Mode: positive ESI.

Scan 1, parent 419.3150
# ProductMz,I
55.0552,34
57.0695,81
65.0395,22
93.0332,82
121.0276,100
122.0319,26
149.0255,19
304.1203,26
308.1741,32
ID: Likely formula C26H42O4 ([M+H]+, ion C26H43O4+). Class: Benzene and substituted derivatives. A better scan would help confirm this. (p = 0.89). Eluted at 10.9 min.
Candidates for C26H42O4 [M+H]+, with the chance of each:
- Diisononyl phthalate, CC(C)CCCCCCOC(=O)c1ccccc1C(=O)OCCCCCCC(C)C, p=30%
- Octyl decyl phthalate, CCCCCCCCCCOC(=O)c1ccccc1C(=O)OCCCCCCCC, p=4%
- other, p=66%
Assigned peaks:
- 57.0695 C4H9+
- 65.0395 C5H5+
- 93.0332 C6H5O+
- 121.0276 C7H5O2+

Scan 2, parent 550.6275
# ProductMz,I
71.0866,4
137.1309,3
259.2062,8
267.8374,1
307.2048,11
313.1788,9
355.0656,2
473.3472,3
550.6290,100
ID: Best ion formula, uncertain: C38H80N+. Eluted at 10.9 min.

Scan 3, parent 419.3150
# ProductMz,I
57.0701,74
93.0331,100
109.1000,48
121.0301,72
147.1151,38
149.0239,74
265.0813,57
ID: The ion is C26H43O4+. Class: Benzene and substituted derivatives. A better scan would help confirm this. (p = 0.98). Eluted at 11.1 min.
Candidates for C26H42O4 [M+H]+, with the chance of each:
- Diisononyl phthalate, CC(C)CCCCCCOC(=O)c1ccccc1C(=O)OCCCCCCC(C)C, p=8%
- Dinonyl phthalate, CCCCCCCCCOC(=O)c1ccccc1C(=O)OCCCCCCCCC, p=7%
- 1-O-heptyl 2-O-undecyl benzene-1,2-dicarboxylate, CCCCCCCCCCCOC(=O)c1ccccc1C(=O)OCCCCCCC, p=4%
- other, p=81%
Assigned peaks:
- 57.0701 C4H9+
- 93.0331 C6H5O+
- 149.0239 C8H5O3+

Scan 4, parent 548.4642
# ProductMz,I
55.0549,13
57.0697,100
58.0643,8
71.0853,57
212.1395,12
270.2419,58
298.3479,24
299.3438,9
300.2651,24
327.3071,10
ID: Best ion formula, uncertain: C32H63NNaO4+. Another ion of the same compound would help confirm this. (p = 0.59). Eluted at 11.0 min.
Assigned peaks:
- 55.0549 C4H7+
- 57.0697 C4H9+
- 58.0643 C3H8N+
- 71.0853 C5H11+
- 270.2419 C16H32NO2+
- 298.3479 C20H44N+
- 300.2651 C19H35NNa+

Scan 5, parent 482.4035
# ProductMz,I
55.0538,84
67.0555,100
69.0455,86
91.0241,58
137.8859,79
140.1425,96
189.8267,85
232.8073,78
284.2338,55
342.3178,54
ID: Best ion formula, uncertain: C25H56NO7+. A better scan would help confirm this. Some main peaks are unassigned, so the spectrum may be mixed. Eluted at 11.2 min.

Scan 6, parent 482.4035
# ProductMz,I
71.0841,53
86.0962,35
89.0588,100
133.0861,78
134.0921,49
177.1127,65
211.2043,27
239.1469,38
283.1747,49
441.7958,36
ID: The ion is C25H56NO7+. Class: Organooxygen compounds. A better scan would help confirm this. (p = 0.95). Eluted at 11.1 min.
Assigned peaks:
- 211.2043 C14H27O+
- 283.1747 C12H27O7+

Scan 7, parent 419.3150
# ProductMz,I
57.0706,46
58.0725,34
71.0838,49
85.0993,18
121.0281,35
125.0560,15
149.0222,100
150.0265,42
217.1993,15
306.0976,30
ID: The ion is C26H43O4+. A better scan would help confirm this. Some main peaks are unassigned, so the spectrum may be mixed. Eluted at 10.9 min.

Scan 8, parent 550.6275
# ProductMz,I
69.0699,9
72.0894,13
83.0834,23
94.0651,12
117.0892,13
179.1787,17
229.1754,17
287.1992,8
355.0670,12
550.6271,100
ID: Best ion formula, uncertain: C38H80N+. A better scan would help confirm this. Eluted at 11.1 min.

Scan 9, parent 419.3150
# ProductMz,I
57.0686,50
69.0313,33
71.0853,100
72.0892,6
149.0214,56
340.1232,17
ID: The ion is C26H43O4+. A better scan would help confirm this. Eluted at 11.2 min.

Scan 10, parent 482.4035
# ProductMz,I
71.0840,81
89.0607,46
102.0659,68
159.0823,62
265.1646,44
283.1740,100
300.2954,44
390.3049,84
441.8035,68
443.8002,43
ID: Best ion formula, uncertain: C25H56NO7+. A better scan would help confirm this. Some main peaks are unassigned, so the spectrum may be mixed. Eluted at 11.2 min.

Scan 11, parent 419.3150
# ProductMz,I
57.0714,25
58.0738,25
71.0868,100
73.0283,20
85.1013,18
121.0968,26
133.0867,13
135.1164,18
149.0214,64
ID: The ion is C26H43O4+. A better scan would help confirm this. Eluted at 10.9 min.

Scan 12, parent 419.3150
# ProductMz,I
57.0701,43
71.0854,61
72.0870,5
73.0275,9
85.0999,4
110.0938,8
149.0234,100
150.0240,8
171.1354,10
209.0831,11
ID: Ranked ion formulas (unconfirmed): C26H43O4+ 0.75. The first would be C26H42O4 as [M+H]+. Under C26H43O4+: fragments: 149.0234 C8H5O3+, 73.0275 C3H5O2+, 71.0854 C5H11+, 57.0701 C4H9+. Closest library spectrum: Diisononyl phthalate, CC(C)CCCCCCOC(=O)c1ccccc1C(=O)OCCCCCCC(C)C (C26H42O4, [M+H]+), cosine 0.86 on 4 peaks; too weak to name it. Eluted at 11.1 min.

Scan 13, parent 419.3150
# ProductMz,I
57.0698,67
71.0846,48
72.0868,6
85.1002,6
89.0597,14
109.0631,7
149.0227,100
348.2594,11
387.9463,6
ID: Ranked ion formulas (unconfirmed): C26H43O4+ 0.78. The first would be C26H42O4 as [M+H]+. Under C26H43O4+: peaks explained: 149.0227 C8H5O3+, 85.1002 C6H13+, 71.0846 C5H11+, 57.0698 C4H9+. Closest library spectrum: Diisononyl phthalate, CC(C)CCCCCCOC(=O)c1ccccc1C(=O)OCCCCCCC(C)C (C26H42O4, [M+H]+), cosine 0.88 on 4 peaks; too weak to name it. Eluted at 11.1 min.

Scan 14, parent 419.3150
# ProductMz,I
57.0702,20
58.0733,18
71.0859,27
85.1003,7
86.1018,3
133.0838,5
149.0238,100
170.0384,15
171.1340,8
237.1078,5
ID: Ranked ion formulas (unconfirmed): C26H43O4+ 0.71. The first would be C26H42O4 as [M+H]+. Under C26H43O4+: fragment formulas: 149.0238 C8H5O3+, 85.1003 C6H13+, 71.0859 C5H11+, 57.0702 C4H9+. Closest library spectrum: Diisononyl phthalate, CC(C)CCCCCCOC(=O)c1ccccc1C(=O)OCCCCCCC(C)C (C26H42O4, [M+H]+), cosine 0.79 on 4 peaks; too weak to name it. Eluted at 11.0 min.

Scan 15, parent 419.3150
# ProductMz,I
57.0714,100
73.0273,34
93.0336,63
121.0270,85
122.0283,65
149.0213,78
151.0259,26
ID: The ion is C26H43O4+. A better scan would help confirm this. Some main peaks are unassigned, so the spectrum may be mixed. Eluted at 11.2 min.

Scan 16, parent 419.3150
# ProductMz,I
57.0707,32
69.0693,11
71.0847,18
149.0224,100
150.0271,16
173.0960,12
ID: Ranked ion formulas (unconfirmed): C26H43O4+ 0.84. The first would be C26H42O4 as [M+H]+. Under C26H43O4+: peaks explained: 173.0960 C12H13O+, 149.0224 C8H5O3+, 71.0847 C5H11+, 69.0693 C5H9+, 57.0707 C4H9+. Eluted at 11.0 min.

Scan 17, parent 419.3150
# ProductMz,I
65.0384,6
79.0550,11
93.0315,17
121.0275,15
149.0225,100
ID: Tentatively Diisononyl phthalate, CC(C)CCCCCCOC(=O)c1ccccc1C(=O)OCCCCCCC(C)C or a related isomer (C26H42O4, [M+H]+). Class: Benzene and substituted derivatives. (p = 0.57). Eluted at 11.1 min.
Candidates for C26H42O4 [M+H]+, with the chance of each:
- Octyl decyl phthalate, CCCCCCCCCCOC(=O)c1ccccc1C(=O)OCCCCCCCC, p=10%
- Dinonyl phthalate, CCCCCCCCCOC(=O)c1ccccc1C(=O)OCCCCCCCCC, p=8%
- 2-O-dodecyl 1-O-hexyl benzene-1,2-dicarboxylate, CCCCCCCCCCCCOC(=O)c1ccccc1C(=O)OCCCCCC, p=4%
- Diisononyl phthalate, CC(C)CCCCCCOC(=O)c1ccccc1C(=O)OCCCCCCC(C)C, p=4%
- 1-O-heptyl 2-O-undecyl benzene-1,2-dicarboxylate, CCCCCCCCCCCOC(=O)c1ccccc1C(=O)OCCCCCCC, p=4%
- other, p=70%
Assigned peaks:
- 65.0384 C5H5+
- 79.0550 C6H7+
- 121.0275 C7H5O2+
- 149.0225 C8H5O3+

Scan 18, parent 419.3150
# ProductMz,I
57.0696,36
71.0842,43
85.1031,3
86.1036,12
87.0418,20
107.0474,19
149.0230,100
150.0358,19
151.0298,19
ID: Tentatively Diisononyl phthalate, CC(C)CCCCCCOC(=O)c1ccccc1C(=O)OCCCCCCC(C)C or a related isomer (C26H42O4, [M+H]+). Class: Benzene and substituted derivatives. A better scan would help confirm this. (p = 0.50). Eluted at 11.2 min.
Candidates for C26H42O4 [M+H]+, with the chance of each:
- Diisononyl phthalate, CC(C)CCCCCCOC(=O)c1ccccc1C(=O)OCCCCCCC(C)C, p=23%
- Dinonyl phthalate, CCCCCCCCCOC(=O)c1ccccc1C(=O)OCCCCCCCCC, p=4%
- Octyl decyl phthalate, CCCCCCCCCCOC(=O)c1ccccc1C(=O)OCCCCCCCC, p=4%
- 2-O-(7-methyloctyl) 1-O-nonyl benzene-1,2-dicarboxylate, CCCCCCCCCOC(=O)c1ccccc1C(=O)OCCCCCCC(C)C, p=3%
- other, p=66%
Assigned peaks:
- 57.0696 C4H9+
- 149.0230 C8H5O3+

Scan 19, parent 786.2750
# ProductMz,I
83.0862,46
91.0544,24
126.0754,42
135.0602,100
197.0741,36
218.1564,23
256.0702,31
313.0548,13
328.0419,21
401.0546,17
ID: By mass alone: 91.0544 C7H7+, 83.0862 C6H11+. Eluted at 11.0 min.

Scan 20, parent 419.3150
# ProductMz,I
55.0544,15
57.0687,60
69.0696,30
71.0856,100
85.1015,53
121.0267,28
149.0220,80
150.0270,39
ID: The ion is C26H43O4+. A better scan would help confirm this. Eluted at 11.1 min.

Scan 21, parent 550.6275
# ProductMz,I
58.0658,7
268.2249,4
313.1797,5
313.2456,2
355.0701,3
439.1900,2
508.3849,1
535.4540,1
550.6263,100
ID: Best ion formula, uncertain: C38H80N+. Eluted at 10.9 min.

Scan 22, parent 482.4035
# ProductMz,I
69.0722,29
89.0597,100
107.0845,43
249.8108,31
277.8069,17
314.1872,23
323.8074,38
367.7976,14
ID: The ion is C25H56NO7+. A better scan would help confirm this. Some main peaks are unassigned, so the spectrum may be mixed. Eluted at 11.2 min.

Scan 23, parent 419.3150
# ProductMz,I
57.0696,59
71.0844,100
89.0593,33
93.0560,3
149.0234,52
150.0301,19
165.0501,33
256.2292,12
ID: The ion is C26H43O4+. Class: Benzene and substituted derivatives. A better scan would help confirm this. (p = 0.98). Eluted at 11.1 min.
Assigned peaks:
- 57.0696 C4H9+
- 149.0234 C8H5O3+
- 150.0301 C8H6O3+•

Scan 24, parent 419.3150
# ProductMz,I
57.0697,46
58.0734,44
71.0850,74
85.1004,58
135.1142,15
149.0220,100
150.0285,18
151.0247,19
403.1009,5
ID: The ion is C26H43O4+. A better scan would help confirm this. Eluted at 11.1 min.

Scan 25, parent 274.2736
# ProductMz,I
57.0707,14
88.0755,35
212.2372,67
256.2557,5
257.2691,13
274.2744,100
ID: The ion is C16H36NO2+. (p = 1.00). Eluted at 11.2 min.
Candidates, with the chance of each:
- Palmitic acid, CCCCCCCCCCCCCCCC(=O)O as [M+NH4]+, p=30%
- Lauryldiethanolamine, CCCCCCCCCCCCN(CCO)CCO as [M+H]+, p=9%
- 9,13-dimethyltetradecanoic acid, CC(C)CCCC(C)CCCCCCCC(=O)O as [M+NH4]+, p=5%
- other, p=56%
Assigned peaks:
- 57.0707 C4H9+
- 88.0755 C4H10NO+
- 212.2372 C14H30N+ loss of C2H6O2
- 274.2744 precursor

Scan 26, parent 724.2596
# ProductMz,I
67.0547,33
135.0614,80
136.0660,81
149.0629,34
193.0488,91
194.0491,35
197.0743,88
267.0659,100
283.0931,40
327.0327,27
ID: By mass alone: 67.0547 C5H7+. Eluted at 11.0 min.

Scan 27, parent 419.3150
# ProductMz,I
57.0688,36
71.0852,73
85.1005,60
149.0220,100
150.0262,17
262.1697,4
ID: The ion is C26H43O4+. A better scan would help confirm this. Eluted at 11.0 min.

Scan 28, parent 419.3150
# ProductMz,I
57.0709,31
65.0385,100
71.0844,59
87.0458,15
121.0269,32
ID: Likely formula C26H42O4 ([M+H]+, ion C26H43O4+). Eluted at 11.1 min.

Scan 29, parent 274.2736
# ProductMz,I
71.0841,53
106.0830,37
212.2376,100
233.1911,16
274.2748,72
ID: Likely formula C16H35NO2 ([M+H]+, ion C16H36NO2+). Eluted at 10.9 min.

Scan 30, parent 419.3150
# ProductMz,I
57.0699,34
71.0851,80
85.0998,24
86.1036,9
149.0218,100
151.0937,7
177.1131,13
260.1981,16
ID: The ion is C26H43O4+. A better scan would help confirm this. Eluted at 11.2 min.

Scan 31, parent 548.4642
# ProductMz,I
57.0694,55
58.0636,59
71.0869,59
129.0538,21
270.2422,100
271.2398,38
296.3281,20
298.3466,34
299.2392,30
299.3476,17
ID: Best ion formula, uncertain: C32H63NNaO4+. Another ion of the same compound would help confirm this. (p = 0.69). Eluted at 11.0 min.
Assigned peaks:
- 57.0694 C4H9+
- 129.0538 C6H9O3+
- 270.2422 C16H32NO2+
- 298.3466 C20H44N+

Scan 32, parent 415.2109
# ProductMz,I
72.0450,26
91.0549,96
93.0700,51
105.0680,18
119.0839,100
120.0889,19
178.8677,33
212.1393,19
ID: Best ion formula, uncertain: C24H31O6+. Some main peaks are unassigned, so the spectrum may be mixed. Eluted at 11.1 min.

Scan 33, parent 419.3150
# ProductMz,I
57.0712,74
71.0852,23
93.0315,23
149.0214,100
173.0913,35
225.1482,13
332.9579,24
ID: Likely formula C26H42O4 ([M+H]+, ion C26H43O4+). Some main peaks are unassigned, so the spectrum may be mixed. Eluted at 11.1 min.

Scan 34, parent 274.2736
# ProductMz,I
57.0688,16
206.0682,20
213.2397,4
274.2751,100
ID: Best ion formula, uncertain: C16H36NO2+. Eluted at 10.9 min.

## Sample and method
MS platform: 6545 Q-TOF LC/MS
Method: Agilent 6545 Q-TOF LC/MS
Run type: blank
Data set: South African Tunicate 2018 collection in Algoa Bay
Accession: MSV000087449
